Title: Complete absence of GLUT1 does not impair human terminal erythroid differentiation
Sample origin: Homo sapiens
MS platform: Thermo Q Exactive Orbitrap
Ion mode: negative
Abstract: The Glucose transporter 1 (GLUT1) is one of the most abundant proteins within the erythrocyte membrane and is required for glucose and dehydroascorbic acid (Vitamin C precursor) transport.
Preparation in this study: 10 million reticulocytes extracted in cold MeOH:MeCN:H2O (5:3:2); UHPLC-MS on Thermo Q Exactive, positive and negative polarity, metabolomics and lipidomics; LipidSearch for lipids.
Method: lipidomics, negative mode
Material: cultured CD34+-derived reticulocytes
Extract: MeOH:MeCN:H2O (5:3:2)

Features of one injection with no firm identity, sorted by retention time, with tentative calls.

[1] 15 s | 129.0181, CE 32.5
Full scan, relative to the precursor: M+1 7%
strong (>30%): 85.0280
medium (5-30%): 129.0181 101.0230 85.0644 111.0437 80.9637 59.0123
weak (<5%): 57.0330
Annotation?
C5H5O4-; most likely C5H6O4 as [M-H]-. No structure assigned.

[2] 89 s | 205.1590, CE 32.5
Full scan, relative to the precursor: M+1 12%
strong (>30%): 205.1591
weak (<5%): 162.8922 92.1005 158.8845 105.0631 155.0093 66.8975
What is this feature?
Ion formula probably C14H21O-. May be an in-source fragment.

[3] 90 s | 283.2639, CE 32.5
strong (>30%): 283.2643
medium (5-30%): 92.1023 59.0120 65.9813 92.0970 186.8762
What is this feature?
Ion formula probably C18H35O2-.

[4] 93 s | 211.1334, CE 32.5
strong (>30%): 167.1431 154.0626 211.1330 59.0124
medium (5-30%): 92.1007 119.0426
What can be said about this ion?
C12H19O3-; most likely C12H20O3 as [M-H]-. No structure assigned. This scan alone may not settle the call. The spectrum may be mixed.
Chance of each structure for C12H20O3 [M-H]-: 2-tert-butyl-5,5-dimethyl-4-oxohex-2-enoic acid, CC(C)(C)C(=O)C=C(C(=O)O)C(C)(C)C (5%) | 3,3-bis(2-methylpropyl)oxolane-2,5-dione, CC(C)CC1(CC(C)C)CC(=O)OC1=O (5%) | 3,5-ditert-butyl-5-hydroxyfuran-2-one, CC(C)(C)C1=CC(O)(C(C)(C)C)OC1=O (5%) | 3,4-ditert-butyloxolane-2,5-dione, CC(C)(C)C1C(=O)OC(=O)C1C(C)(C)C (3%) | none of these (82%)
Fragment ions: 154.0626: C8H10O3-• | 167.1431: C11H19O- loss of CO2 | 211.1330: C12H19O3- (precursor)

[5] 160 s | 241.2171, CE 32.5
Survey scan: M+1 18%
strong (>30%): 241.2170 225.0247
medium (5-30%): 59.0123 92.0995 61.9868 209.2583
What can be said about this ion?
Ion formula probably C15H29O2-. This scan alone may not settle the call.

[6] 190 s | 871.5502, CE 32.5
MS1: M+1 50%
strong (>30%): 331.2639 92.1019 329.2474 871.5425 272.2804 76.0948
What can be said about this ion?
Ion formula probably C50H80O10P-.

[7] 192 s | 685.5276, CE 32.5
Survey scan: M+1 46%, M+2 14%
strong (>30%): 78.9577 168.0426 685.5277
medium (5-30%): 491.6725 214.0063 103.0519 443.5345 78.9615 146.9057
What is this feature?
Reads as inorganic or metal-containing ion.

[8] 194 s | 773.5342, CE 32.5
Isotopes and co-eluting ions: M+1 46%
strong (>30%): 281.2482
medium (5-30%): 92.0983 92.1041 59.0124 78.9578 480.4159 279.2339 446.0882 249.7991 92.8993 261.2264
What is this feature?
C42H78O10P-; most likely C42H79O10P as [M-H]-. No structure assigned. Class: Glycerophospholipids. This scan alone may not settle the call.
Fragment ions: 78.9578: O3P- | 281.2482: C18H33O2-

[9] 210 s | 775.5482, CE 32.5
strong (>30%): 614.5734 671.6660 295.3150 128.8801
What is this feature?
Ion formula probably C42H80O10P-. This scan alone may not settle the call. Much of the strong signal is not assigned to this ion.
